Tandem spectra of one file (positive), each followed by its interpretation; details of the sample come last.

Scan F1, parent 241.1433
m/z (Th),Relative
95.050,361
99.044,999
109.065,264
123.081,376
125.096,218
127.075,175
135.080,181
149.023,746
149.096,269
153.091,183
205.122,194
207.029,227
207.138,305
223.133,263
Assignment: Likely formula C13H20O4 ([M+H]+, ion C13H21O4+). RT 125 s.
Peak formulas, by exact mass: m/z 95.050 C6H7O+ (loss of C7H14O3); m/z 99.044 C5H7O2+ (loss of C8H14O2); m/z 109.065 C7H9O+ (loss of C6H12O3); m/z 127.075 C7H11O2+ (loss of C6H10O2); m/z 135.080 C9H11O+ (loss of C4H10O3); m/z 149.096 C10H13O+ (loss of C3H8O3); m/z 153.091 C9H13O2+ (loss of C4H8O2); m/z 205.122 C13H17O2+ (loss of 2 H2O); m/z 223.133 C13H19O3+ (loss of H2O)

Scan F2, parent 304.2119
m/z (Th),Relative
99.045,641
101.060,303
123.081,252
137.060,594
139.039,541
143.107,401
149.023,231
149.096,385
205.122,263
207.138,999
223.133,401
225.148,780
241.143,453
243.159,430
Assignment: Likely formula C15H26O5 ([M+NH4]+, ion C15H30NO5+). A better scan would help confirm this. RT 127 s.
Peak formulas, by exact mass: m/z 99.045 C5H7O2+; m/z 101.060 C5H9O2+; m/z 137.060 C8H9O2+ (loss of C7H21NO3); m/z 139.039 C7H7O3+ (loss of C8H23NO2); m/z 143.107 C8H15O2+ (loss of C7H15NO3); m/z 149.096 C10H13O+ (loss of C5H17NO4); m/z 205.122 C13H17O2+ (loss of C2H13NO3); m/z 207.138 C13H19O2+ (loss of C2H11NO3); m/z 223.133 C13H19O3+ (loss of C2H11NO2); m/z 225.148 C13H21O3+ (loss of C2H9NO2); m/z 241.143 C13H21O4+ (loss of C2H9NO); m/z 243.159 C13H23O4+ (loss of C2H7NO)

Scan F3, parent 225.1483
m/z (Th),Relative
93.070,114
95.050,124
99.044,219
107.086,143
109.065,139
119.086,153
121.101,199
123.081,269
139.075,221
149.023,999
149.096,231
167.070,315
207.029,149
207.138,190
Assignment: Likely formula C13H20O3 ([M+H]+, ion C13H21O3+). RT 127 s.
Peak formulas, by exact mass: m/z 93.070 C7H9+ (loss of C6H12O3); m/z 95.050 C6H7O+ (loss of C7H14O2); m/z 99.044 C5H7O2+ (loss of C8H14O); m/z 107.086 C8H11+ (loss of C5H10O3); m/z 109.065 C7H9O+ (loss of C6H12O2); m/z 119.086 C9H11+ (loss of C4H10O3); m/z 121.101 C9H13+ (loss of C4H8O3); m/z 139.075 C8H11O2+ (loss of C5H10O); m/z 149.096 C10H13O+ (loss of C3H8O2); m/z 167.070 C9H11O3+ (loss of C4H10); m/z 207.138 C13H19O2+ (loss of H2O)

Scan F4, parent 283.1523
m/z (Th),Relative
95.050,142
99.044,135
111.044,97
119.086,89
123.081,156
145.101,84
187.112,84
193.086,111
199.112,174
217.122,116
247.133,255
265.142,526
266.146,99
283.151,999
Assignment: Mass differences fit H2O to 265.142. By mass alone: 145.101 C11H13+, 119.086 C9H11+, 111.044 C6H7O2+, 99.044 C5H7O2+. RT 128 s.

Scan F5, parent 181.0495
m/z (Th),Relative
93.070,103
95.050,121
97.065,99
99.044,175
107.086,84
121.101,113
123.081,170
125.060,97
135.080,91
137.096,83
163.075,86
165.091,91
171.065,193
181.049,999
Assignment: Composition C9H9O4+; not identified further. RT 130 s.

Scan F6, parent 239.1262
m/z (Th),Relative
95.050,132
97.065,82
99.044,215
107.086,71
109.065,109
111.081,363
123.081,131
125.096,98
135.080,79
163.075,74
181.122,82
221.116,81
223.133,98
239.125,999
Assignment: Best ion formula, uncertain: C11H20NaO4+. This spectrum alone may not be enough to confirm it. RT 130 s.
Peak formulas, by exact mass: m/z 95.050 C6H7O+ (loss of C5H13NaO3); m/z 97.065 C6H9O+ (loss of C5H11NaO3); m/z 99.044 C5H7O2+ (loss of C6H13NaO2); m/z 107.086 C8H11+ (loss of C3H9NaO4); m/z 109.065 C7H9O+ (loss of C4H11NaO3); m/z 111.081 C7H11O+ (loss of C4H9NaO3); m/z 135.080 C9H11O+ (loss of C2H9NaO3); m/z 181.122 C11H17O2+ (loss of H3NaO2); m/z 239.125 C11H20NaO4+ precursor

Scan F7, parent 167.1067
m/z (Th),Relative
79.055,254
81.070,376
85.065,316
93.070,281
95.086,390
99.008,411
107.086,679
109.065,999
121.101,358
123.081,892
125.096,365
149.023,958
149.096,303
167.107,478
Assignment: Likely formula C10H14O2 ([M+H]+, ion C10H15O2+). RT 131 s.
Peak formulas, by exact mass: m/z 79.055 C6H7+ (loss of C4H8O2); m/z 81.070 C6H9+ (loss of C4H6O2); m/z 85.065 C5H9O+ (loss of C5H6O); m/z 93.070 C7H9+ (loss of C3H6O2); m/z 95.086 C7H11+ (loss of C3H4O2); m/z 107.086 C8H11+ (loss of C2H4O2); m/z 109.065 C7H9O+ (loss of C3H6O); m/z 121.101 C9H13+ (loss of CH2O2); m/z 149.096 C10H13O+ (loss of H2O); m/z 167.107 C10H15O2+ precursor

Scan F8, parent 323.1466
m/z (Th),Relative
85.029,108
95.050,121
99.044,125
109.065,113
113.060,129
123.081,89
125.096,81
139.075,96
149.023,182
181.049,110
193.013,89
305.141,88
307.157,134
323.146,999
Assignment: Best ion formula, uncertain: C15H24NaO6+. RT 132 s.
Structure candidates for C15H24O6 [M+Na]+, most likely first: CCOC(=O)C=CC1(C)OC2(C)C(C)OC(C)(C1O)C2O (11%); none of these (89%)
Peak formulas, by exact mass: m/z 85.029 C4H5O2+; m/z 95.050 C6H7O+; m/z 99.044 C5H7O2+; m/z 109.065 C7H9O+; m/z 113.060 C6H9O2+; m/z 139.075 C8H11O2+ (loss of C7H13NaO4); m/z 181.049 C9H9O4+ (loss of C6H15NaO2); m/z 323.146 C15H24NaO6+ precursor

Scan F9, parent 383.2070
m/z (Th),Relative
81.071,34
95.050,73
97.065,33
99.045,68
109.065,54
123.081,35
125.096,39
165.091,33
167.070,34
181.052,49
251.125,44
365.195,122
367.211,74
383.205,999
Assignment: By mass alone: 109.065 C7H9O+, 99.045 C5H7O2+, 97.065 C6H9O+, 95.050 C6H7O+, 81.071 C6H9+. RT 135 s.

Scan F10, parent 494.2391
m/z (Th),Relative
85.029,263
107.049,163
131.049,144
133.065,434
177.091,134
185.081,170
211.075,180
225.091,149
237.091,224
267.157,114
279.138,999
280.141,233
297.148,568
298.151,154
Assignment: Likely formula C25H32O9 ([M+NH4]+, ion C25H36NO9+). RT 135 s.
Peak formulas, by exact mass: m/z 85.029 C4H5O2+; m/z 107.049 C7H7O+; m/z 131.049 C9H7O+; m/z 133.065 C9H9O+; m/z 177.091 C11H13O2+; m/z 185.081 C9H13O4+; m/z 211.075 C14H11O2+; m/z 225.091 C15H13O2+; m/z 237.091 C16H13O2+; m/z 297.148 C19H21O3+ (loss of C6H15NO6)

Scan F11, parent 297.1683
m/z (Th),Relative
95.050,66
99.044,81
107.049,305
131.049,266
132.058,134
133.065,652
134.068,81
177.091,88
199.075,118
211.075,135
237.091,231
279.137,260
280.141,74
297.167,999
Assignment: By mass alone: 107.049 C7H7O+, 99.044 C5H7O2+, 95.050 C6H7O+. Formula candidates: C16H25O5+ (score 0.08, explains 66%). RT 136 s.

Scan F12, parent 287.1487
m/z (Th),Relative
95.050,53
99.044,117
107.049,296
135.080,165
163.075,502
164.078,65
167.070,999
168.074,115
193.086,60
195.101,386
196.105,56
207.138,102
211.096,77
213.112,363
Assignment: Likely formula C14H22O6 ([M+H]+, ion C14H23O6+). RT 137 s.
Structure candidates for C14H22O6 [M+H]+, most likely first: COc1cc(CCCO)cc(OC)c1OC(CO)CO (14%); none of these (86%)
Peak formulas, by exact mass: m/z 95.050 C6H7O+ (loss of C8H16O5); m/z 99.044 C5H7O2+ (loss of C9H16O4); m/z 107.049 C7H7O+ (loss of C7H16O5); m/z 135.080 C9H11O+ (loss of C5H12O5); m/z 167.070 C9H11O3+ (loss of C5H12O3); m/z 193.086 C11H13O3+ (loss of C3H10O3); m/z 195.101 C11H15O3+ (loss of C3H8O3); m/z 207.138 C13H19O2+ (loss of CH4O4); m/z 211.096 C11H15O4+ (loss of C3H8O2); m/z 213.112 C11H17O4+ (loss of C3H6O2)

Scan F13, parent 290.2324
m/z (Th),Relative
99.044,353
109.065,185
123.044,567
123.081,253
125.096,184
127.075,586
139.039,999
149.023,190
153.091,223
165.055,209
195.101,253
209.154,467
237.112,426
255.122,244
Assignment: Best ion formula, uncertain: C15H32NO4+. A better scan would help confirm this. RT 138 s.
Peak formulas, by exact mass: m/z 99.044 C5H7O2+ (loss of C10H25NO2); m/z 109.065 C7H9O+ (loss of C8H23NO3); m/z 123.044 C7H7O2+ (loss of C8H25NO2); m/z 127.075 C7H11O2+ (loss of C8H21NO2); m/z 153.091 C9H13O2+ (loss of C6H19NO2); m/z 209.154 C13H21O2+ (loss of C2H11NO2)

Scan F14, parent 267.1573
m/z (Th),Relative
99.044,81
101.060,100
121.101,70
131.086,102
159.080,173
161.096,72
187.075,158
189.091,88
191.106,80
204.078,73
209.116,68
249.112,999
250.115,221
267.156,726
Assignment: By mass alone: 131.086 C10H11+, 121.101 C9H13+, 101.060 C5H9O2+, 99.044 C5H7O2+. RT 143 s.

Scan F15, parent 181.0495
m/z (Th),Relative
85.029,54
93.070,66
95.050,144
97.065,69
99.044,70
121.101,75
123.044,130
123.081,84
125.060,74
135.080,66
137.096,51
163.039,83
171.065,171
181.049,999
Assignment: Composition C9H9O4+; not identified further. RT 144 s.
Peak formulas, by exact mass: m/z 85.029 C4H5O2+ (loss of C5H4O2); m/z 93.070 C7H9+ (loss of C2O4); m/z 95.050 C6H7O+ (loss of C3H2O3); m/z 97.065 C6H9O+ (loss of C3O3); m/z 99.044 C5H7O2+ (loss of C4H2O2); m/z 123.044 C7H7O2+ (loss of C2H2O2); m/z 125.060 C7H9O2+ (loss of C2O2); m/z 163.039 C9H7O3+ (loss of H2O); m/z 181.049 C9H9O4+ precursor

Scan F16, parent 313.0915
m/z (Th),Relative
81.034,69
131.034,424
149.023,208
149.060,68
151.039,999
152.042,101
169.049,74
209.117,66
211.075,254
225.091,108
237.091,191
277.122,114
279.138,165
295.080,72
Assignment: Best ion formula, uncertain: C14H17O8+. RT 144 s.
Peak formulas, by exact mass: m/z 81.034 C5H5O+; m/z 131.034 C5H7O4+ (loss of C9H10O4); m/z 149.060 C9H9O2+ (loss of C5H8O6); m/z 151.039 C8H7O3+ (loss of C6H10O5); m/z 169.049 C8H9O4+ (loss of C6H8O4); m/z 295.080 C14H15O7+ (loss of H2O)

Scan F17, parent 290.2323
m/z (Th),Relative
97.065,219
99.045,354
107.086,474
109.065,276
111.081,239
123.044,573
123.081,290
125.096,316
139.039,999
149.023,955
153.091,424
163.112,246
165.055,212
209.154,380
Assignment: Best ion formula, uncertain: C15H32NO4+. RT 145 s.
Peak formulas, by exact mass: m/z 97.065 C6H9O+ (loss of C9H23NO3); m/z 99.045 C5H7O2+ (loss of C10H25NO2); m/z 107.086 C8H11+ (loss of C7H21NO4); m/z 109.065 C7H9O+ (loss of C8H23NO3); m/z 111.081 C7H11O+ (loss of C8H21NO3); m/z 123.044 C7H7O2+ (loss of C8H25NO2); m/z 153.091 C9H13O2+ (loss of C6H19NO2); m/z 209.154 C13H21O2+ (loss of C2H11NO2)

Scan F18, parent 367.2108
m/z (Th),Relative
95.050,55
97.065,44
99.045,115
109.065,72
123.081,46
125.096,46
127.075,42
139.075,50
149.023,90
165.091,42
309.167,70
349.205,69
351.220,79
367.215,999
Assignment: By mass alone: 127.075 C7H11O2+, 109.065 C7H9O+, 99.045 C5H7O2+, 97.065 C6H9O+, 95.050 C6H7O+. RT 145 s.

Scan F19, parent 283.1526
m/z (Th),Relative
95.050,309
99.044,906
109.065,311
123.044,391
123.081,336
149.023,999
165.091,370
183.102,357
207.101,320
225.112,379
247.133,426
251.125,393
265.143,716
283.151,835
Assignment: Mass differences fit H2O to 265.143, 2 H2O to 247.133. Formula candidates: C15H23O5+ (score 0.87, explains 91%). Assuming C15H23O5+: fragment formulas: 265.143 C15H21O4+, 247.133 C15H19O3+, 225.112 C12H17O4+, 207.101 C12H15O3+, 183.102 C10H15O3+, 165.091 C10H13O2+, 123.044 C7H7O2+, 109.065 C7H9O+, 99.044 C5H7O2+, 95.050 C6H7O+. RT 146 s.

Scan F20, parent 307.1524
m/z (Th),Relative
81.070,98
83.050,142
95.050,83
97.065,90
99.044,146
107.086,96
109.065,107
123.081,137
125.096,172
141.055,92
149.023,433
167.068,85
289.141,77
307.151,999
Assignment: Likely formula C15H24O5 ([M+Na]+, ion C15H24NaO5+). A better scan would help confirm this. RT 148 s.
Peak formulas, by exact mass: m/z 81.070 C6H9+; m/z 83.050 C5H7O+; m/z 95.050 C6H7O+; m/z 97.065 C6H9O+; m/z 99.044 C5H7O2+; m/z 107.086 C8H11+; m/z 109.065 C7H9O+ (loss of C8H15NaO4); m/z 141.055 C7H9O3+ (loss of C8H15NaO2); m/z 167.068 C7H12NaO3+ (loss of C8H12O2); m/z 289.141 C15H22NaO4+ (loss of H2O); m/z 307.151 C15H24NaO5+ precursor

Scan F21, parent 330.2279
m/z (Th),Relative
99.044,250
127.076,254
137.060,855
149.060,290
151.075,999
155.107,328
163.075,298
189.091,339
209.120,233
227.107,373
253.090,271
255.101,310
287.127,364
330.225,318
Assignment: Best ion formula, uncertain: C17H32NO5+. RT 148 s.
Peak formulas, by exact mass: m/z 99.044 C5H7O2+; m/z 127.076 C7H11O2+; m/z 137.060 C8H9O2+ (loss of C9H23NO3); m/z 149.060 C9H9O2+ (loss of C8H23NO3); m/z 151.075 C9H11O2+ (loss of C8H21NO3); m/z 155.107 C9H15O2+ (loss of C8H17NO3); m/z 163.075 C10H11O2+ (loss of C7H21NO3); m/z 330.225 C17H32NO5+ precursor

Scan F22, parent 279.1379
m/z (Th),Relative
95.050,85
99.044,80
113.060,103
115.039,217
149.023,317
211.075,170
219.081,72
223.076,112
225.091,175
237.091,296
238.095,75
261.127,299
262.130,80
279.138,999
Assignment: Likely formula C19H18O2 ([M+H]+, ion C19H19O2+). RT 150 s.
Structure candidates for C19H18O2 [M+H]+, most likely first: Oc1ccc2cc1-c1cc(ccc1O)CCC=CC=CC2 (10%); Oc1ccc2cc1Oc1ccc(cc1)CCC=CC=CC2 (8%); none of these (82%)
Peak formulas, by exact mass: m/z 95.050 C6H7O+ (loss of C13H12O); m/z 99.044 C5H7O2+ (loss of C14H12); m/z 113.060 C6H9O2+ (loss of C13H10); m/z 211.075 C14H11O2+ (loss of C5H8); m/z 219.081 C16H11O+ (loss of C3H8O); m/z 223.076 C15H11O2+ (loss of C4H8); m/z 225.091 C15H13O2+ (loss of C4H6); m/z 237.091 C16H13O2+ (loss of C3H6); m/z 261.127 C19H17O+ (loss of H2O); m/z 279.138 C19H19O2+ precursor

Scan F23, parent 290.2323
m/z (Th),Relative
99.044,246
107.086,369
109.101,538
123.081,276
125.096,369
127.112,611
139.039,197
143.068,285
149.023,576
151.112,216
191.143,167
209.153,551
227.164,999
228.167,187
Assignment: Likely formula C15H28O4 ([M+NH4]+, ion C15H32NO4+). RT 151 s.
Peak formulas, by exact mass: m/z 99.044 C5H7O2+ (loss of C10H25NO2); m/z 107.086 C8H11+ (loss of C7H21NO4); m/z 109.101 C8H13+ (loss of C7H19NO4); m/z 127.112 C8H15O+ (loss of C7H17NO3); m/z 151.112 C10H15O+ (loss of C5H17NO3); m/z 191.143 C13H19O+ (loss of C2H13NO3); m/z 209.153 C13H21O2+ (loss of C2H11NO2); m/z 227.164 C13H23O3+ (loss of C2H9NO)

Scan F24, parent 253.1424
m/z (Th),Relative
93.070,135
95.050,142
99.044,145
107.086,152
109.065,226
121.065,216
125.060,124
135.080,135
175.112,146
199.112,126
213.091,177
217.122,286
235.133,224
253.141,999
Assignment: Mass differences fit H2O to 235.133, 2 H2O to 217.122, 3 H2O to 199.112. Formula candidates: C14H21O4+ (score 0.85, explains 95%). The first would be C14H20O4 as [M+H]+. Assuming C14H21O4+: fragment formulas: 235.133 C14H19O3+, 217.122 C14H17O2+, 199.112 C14H15O+, 175.112 C12H15O+, 135.080 C9H11O+, 125.060 C7H9O2+, 121.065 C8H9O+, 109.065 C7H9O+, 107.086 C8H11+, 99.044 C5H7O2+, 95.050 C6H7O+, 93.070 C7H9+. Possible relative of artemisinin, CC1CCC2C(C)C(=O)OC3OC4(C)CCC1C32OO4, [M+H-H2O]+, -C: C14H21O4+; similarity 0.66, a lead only. RT 154 s.

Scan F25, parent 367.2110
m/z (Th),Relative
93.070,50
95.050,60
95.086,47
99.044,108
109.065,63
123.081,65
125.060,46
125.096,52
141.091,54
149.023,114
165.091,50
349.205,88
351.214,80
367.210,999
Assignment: Best ion formula, uncertain: C18H32NaO6+. RT 155 s.
Peak formulas, by exact mass: m/z 93.070 C7H9+; m/z 95.050 C6H7O+; m/z 95.086 C7H11+; m/z 99.044 C5H7O2+; m/z 109.065 C7H9O+; m/z 125.060 C7H9O2+; m/z 141.091 C8H13O2+; m/z 165.091 C10H13O2+; m/z 367.210 C18H32NaO6+ precursor

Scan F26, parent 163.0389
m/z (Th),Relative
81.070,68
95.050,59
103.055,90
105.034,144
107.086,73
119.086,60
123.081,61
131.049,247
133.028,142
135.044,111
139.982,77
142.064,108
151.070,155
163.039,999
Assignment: Composition C9H7O3+; not identified further. RT 156 s.

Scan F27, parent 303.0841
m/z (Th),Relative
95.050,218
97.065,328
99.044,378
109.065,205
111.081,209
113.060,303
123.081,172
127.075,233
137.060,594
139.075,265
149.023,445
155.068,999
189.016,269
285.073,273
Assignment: Mass differences fit H2O to 285.073. Formula candidates: C14H16NaO6+ (score 0.59, explains 96%). The first would be C14H16O6 as [M+Na]+. Assuming C14H16NaO6+: main product ions: 285.073 C14H14NaO5+, 189.016 C8H6NaO4+, 155.068 C6H12NaO3+, 139.075 C8H11O2+, 137.060 C8H9O2+, 127.075 C7H11O2+, 113.060 C6H9O2+, 111.081 C7H11O+, 109.065 C7H9O+, 99.044 C5H7O2+, 97.065 C6H9O+, 95.050 C6H7O+. RT 156 s.

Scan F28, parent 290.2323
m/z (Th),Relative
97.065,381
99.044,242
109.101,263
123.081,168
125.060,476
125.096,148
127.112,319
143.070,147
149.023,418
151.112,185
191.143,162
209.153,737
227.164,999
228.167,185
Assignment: Best ion formula, uncertain: C15H32NO4+. RT 157 s.
Peak formulas, by exact mass: m/z 97.065 C6H9O+ (loss of C9H23NO3); m/z 99.044 C5H7O2+ (loss of C10H25NO2); m/z 109.101 C8H13+ (loss of C7H19NO4); m/z 125.060 C7H9O2+ (loss of C8H23NO2); m/z 127.112 C8H15O+ (loss of C7H17NO3); m/z 143.070 C7H11O3+ (loss of C8H21NO); m/z 151.112 C10H15O+ (loss of C5H17NO3); m/z 191.143 C13H19O+ (loss of C2H13NO3); m/z 209.153 C13H21O2+ (loss of C2H11NO2); m/z 227.164 C13H23O3+ (loss of C2H9NO)

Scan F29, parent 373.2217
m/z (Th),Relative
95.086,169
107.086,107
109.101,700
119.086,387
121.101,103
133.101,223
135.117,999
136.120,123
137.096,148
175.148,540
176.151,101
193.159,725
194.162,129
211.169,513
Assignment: Likely formula C19H32O7 ([M+H]+, ion C19H33O7+). Likely class: Fatty Acyls. RT 157 s.
Structure candidates for C19H32O7 [M+H]+, most likely first: CC1=CC(=O)CC(C)(C)C1CCC(C)OC1OC(CO)C(O)C(O)C1O (12%); none of these (88%)
Peak formulas, by exact mass: m/z 95.086 C7H11+; m/z 107.086 C8H11+; m/z 109.101 C8H13+; m/z 119.086 C9H11+; m/z 121.101 C9H13+; m/z 133.101 C10H13+; m/z 135.117 C10H15+; m/z 137.096 C9H13O+; m/z 175.148 C13H19+ (loss of C6H14O7); m/z 193.159 C13H21O+ (loss of C6H12O6); m/z 211.169 C13H23O2+ (loss of C6H10O5)

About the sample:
Species named by the depositors: Bike
Mass spectrometer: Q Exactive
Preparation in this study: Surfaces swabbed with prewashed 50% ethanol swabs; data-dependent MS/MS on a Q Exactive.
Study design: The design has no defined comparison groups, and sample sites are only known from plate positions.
Material: swab of bike, helmet or lock surface
Setting: bike and helmet surfaces
Extract: 50% ethanol swab
Data set: Wide MS Course Human Habitat Group 1
Repository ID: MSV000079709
